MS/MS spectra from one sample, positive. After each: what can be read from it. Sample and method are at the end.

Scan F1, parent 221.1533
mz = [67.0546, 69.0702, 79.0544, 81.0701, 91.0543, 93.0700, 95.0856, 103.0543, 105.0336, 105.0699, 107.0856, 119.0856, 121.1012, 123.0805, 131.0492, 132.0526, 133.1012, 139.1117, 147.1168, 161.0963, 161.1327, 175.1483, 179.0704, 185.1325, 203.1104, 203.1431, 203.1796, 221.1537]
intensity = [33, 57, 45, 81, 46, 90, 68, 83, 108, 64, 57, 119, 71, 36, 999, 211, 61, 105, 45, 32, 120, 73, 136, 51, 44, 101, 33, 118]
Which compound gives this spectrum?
The ion is C14H21O2+. Some main peaks are unassigned, so the spectrum may be mixed. Elutes at 176 s.

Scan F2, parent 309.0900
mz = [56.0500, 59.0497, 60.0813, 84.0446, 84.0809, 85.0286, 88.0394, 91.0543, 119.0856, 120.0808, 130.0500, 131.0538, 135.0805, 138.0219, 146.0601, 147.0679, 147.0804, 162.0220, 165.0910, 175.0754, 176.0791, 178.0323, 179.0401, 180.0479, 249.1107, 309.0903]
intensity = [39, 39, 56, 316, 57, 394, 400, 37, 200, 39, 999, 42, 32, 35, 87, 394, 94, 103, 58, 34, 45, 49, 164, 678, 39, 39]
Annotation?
Ion formula probably C14H17N2O4S+. This ion alone may not settle the call. Elutes at 176 s.
Annotated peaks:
m/z 60.0813 C3H10N+
m/z 84.0446 C4H6NO+
m/z 84.0809 C5H10N+
m/z 85.0286 C4H5O2+
m/z 88.0394 C3H6NO2+
m/z 119.0856 C9H11+ loss of C5H6N2O4S
m/z 130.0500 C5H8NO3+ loss of C9H9NOS
m/z 146.0601 C9H8NO+ loss of C5H9NO3S
m/z 147.0679 C9H9NO+•
m/z 147.0804 C10H11O+ loss of C4H6N2O3S
m/z 162.0220 C5H8NO3S+ loss of C9H9NO
m/z 165.0910 C10H13O2+ loss of C4H4N2O2S
m/z 178.0323 C9H8NOS+ loss of C5H9NO3
m/z 179.0401 C9H9NOS+•
m/z 180.0479 C9H10NOS+ loss of C5H7NO3
m/z 309.0903 C14H17N2O4S+ precursor

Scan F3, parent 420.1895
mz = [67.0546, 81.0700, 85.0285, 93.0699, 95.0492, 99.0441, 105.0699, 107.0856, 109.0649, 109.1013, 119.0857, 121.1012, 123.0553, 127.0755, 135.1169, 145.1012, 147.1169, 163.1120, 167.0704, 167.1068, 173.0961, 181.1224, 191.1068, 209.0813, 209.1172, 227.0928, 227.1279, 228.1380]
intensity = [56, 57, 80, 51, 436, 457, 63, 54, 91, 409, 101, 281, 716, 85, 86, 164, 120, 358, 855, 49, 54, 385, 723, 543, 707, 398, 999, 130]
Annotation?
Low-mass fragments fit 163.1120 C11H15O+, 147.1169 C11H15+, 145.1012 C11H13+, 135.1169 C10H15+, 127.0755 C7H11O2+, 121.1012 C9H13+, 119.0857 C9H11+, 109.1013 C8H13+, 107.0856 C8H11+, 105.0699 C8H9+, 93.0699 C7H9+, 85.0285 C4H5O2+, 81.0700 C6H9+, 67.0546 C5H7+. No confident formula. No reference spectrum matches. Elutes at 176 s.

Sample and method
Species: Homo sapiens
Instrument: Q Exactive
Preparation in this study: Dry swabs extracted with ethanol-water (9:1) or methanol for urine, with sulfa drug internal standards; reverse-phase C18 LC-MS, positive electrospray, Q Exactive.
Method: C18 positive ESI, Q Exactive
Clinical group: healthy
Extract: methanol
Material: urine
Project: Amerindians UrbanizationGradient
